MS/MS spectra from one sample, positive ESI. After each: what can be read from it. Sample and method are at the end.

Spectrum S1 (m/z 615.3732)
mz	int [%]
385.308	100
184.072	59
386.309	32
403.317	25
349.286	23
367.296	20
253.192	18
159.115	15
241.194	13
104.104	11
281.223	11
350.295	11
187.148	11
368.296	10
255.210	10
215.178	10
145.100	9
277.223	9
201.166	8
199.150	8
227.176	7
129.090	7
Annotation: Small ions: 145.100 C11H13+. Formula: undetermined. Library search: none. Observed at 4.7 min.

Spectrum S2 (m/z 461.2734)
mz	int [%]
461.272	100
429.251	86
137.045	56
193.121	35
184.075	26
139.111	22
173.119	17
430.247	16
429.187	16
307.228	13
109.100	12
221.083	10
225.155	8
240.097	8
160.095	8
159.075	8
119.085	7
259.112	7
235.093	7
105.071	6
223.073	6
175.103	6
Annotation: Small ions: 119.085 C9H11+. Formula: undetermined. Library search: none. Observed at 5.0 min.

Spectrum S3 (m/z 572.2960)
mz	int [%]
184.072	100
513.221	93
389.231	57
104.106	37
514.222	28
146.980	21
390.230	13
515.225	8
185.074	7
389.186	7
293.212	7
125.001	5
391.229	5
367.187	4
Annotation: Tentative composition C26H48NNaO9P+. This ion alone may not settle the call. Confidence 0.50. Observed at 5.1 min.
Annotated peaks: 513.221 C23H39NaO9P+ (loss of C3H9N); 389.231 C23H33O5+; 367.187 C16H32O7P+; 146.980 C3HNO6+•; 104.106 C5H14NO+

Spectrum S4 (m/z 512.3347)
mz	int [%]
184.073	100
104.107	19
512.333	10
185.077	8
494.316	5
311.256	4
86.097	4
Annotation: A weak lead: LPC 16:0;O, C24H50NO8P, [M+H]+. Confidence 0.98. Observed at 5.1 min.
Annotated peaks: 512.333 C24H51NO8P+ precursor; 311.256 C19H35O3+; 104.107 C5H14NO+

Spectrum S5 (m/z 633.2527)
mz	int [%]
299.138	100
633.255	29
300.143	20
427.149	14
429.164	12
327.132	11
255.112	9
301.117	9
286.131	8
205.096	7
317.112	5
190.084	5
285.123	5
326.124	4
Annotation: Tentative composition C33H37N4O9+. Confidence 0.66. Observed at 5.2 min.
Annotated peaks: 633.255 C33H37N4O9+ precursor; 429.164 C22H25N2O7+; 427.149 C22H23N2O7+; 327.132 C18H19N2O4+; 317.112 C16H17N2O5+; 301.117 C16H17N2O4+; 299.138 C17H19N2O3+; 285.123 C16H17N2O3+; 255.112 C15H15N2O2+; 205.096 C11H13N2O2+

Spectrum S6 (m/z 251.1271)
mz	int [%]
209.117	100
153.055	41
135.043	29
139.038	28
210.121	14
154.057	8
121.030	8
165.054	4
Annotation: C14H19O4+; most likely C14H18O4 as [M+H]+. No structure assigned. Confidence 0.79. Observed at 5.4 min.
Annotated peaks: 209.117 C12H17O3+ (loss of C2H2O); 165.054 C9H9O3+ (loss of C5H10O); 153.055 C8H9O3+ (loss of C6H10O); 139.038 C7H7O3+; 135.043 C8H7O2+

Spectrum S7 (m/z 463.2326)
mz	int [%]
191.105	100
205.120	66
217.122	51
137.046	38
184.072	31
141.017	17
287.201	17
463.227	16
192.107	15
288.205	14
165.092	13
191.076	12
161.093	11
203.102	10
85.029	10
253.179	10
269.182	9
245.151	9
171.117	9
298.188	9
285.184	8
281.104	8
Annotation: Losses from the precursor: C6H8O6 to 287.201. Small ions: 171.117 C13H15+. Formula: undetermined. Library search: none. Observed at 5.4 min.

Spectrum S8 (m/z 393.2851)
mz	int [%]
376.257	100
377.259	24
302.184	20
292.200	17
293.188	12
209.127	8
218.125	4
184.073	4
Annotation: Tentatively CC(C)(C)C(=O)Nc1cc(NC(=O)C(C)(C)C)cc(NC(=O)C(C)(C)C)c1 (C21H33N3O3, [M+NH4]+). Class: Benzene and substituted derivatives. Confidence 0.67. Observed at 5.5 min.
Possible structures for C21H33N3O3 [M+NH4]+ (probability): 67% CC(C)(C)C(=O)Nc1cc(NC(=O)C(C)(C)C)cc(NC(=O)C(C)(C)C)c1; 5% N-[3,5-bis(2-methylbutanoylamino)phenyl]-2-methylbutanamide, CCC(C)C(=O)Nc1cc(NC(=O)C(C)CC)cc(NC(=O)C(C)CC)c1; 28% other
Annotated peaks: 376.257 C21H34N3O3+ (loss of NH3); 293.188 C19H23N3+•; 292.200 C16H26N3O2+; 209.127 C11H17N2O2+

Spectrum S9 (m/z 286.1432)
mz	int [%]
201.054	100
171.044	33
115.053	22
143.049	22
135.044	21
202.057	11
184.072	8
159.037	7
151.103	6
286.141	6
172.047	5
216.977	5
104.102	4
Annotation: Tentative composition C17H20NO3+. This spectrum alone may not be enough to confirm it. Confidence 0.64. Observed at 5.5 min.
Annotated peaks: 286.141 C17H20NO3+ precursor; 201.054 C12H9O3+ (loss of C5H11N); 171.044 C11H7O2+; 143.049 C10H7O+; 135.044 C8H7O2+

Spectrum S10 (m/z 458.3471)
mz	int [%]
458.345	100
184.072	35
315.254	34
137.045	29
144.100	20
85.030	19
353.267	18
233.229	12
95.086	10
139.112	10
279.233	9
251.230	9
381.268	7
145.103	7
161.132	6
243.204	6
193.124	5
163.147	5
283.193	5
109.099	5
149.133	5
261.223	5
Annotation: Small ions: 163.147 C12H19+, 161.132 C12H17+, 149.133 C11H17+. Formula: undetermined. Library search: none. Observed at 5.7 min.

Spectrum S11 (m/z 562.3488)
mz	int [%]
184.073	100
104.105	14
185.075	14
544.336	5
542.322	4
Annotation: Tentative composition C26H54NNaO8P+. This ion alone may not settle the call. Confidence 0.72. Observed at 5.7 min.
Annotated peaks: 544.336 C26H52NNaO7P+ (loss of H2O)

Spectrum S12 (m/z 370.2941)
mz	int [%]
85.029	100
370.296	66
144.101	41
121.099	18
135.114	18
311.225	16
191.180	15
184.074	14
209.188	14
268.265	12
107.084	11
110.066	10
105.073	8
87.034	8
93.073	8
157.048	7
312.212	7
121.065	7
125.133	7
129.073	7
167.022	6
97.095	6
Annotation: Small ions: 125.133 C9H17+. Formula: undetermined. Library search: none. Observed at 5.8 min.

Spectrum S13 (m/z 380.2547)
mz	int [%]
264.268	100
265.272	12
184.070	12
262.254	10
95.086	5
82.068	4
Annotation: The ion is C18H39NO5P+. This scan alone may not settle the call. Observed at 5.9 min.

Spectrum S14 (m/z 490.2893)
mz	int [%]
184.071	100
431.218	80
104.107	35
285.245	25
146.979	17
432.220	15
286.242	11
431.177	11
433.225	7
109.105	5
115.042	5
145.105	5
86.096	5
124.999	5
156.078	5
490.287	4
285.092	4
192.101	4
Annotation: The ion is C22H46NNaO7P+. This ion alone may not settle the call. Observed at 5.9 min.

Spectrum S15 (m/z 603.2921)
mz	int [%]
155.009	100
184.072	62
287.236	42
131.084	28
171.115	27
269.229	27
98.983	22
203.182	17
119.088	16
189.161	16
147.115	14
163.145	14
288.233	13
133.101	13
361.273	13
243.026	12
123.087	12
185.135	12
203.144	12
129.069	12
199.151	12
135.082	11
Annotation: Small ions: 133.101 C10H13+, 131.084 C10H11+, 129.069 C10H9+. Formula: undetermined. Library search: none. Observed at 6.1 min.

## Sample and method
Species: Homo sapiens
MS platform: maXis
Sample: material: plasma
Project: S aureus infection biomarkers
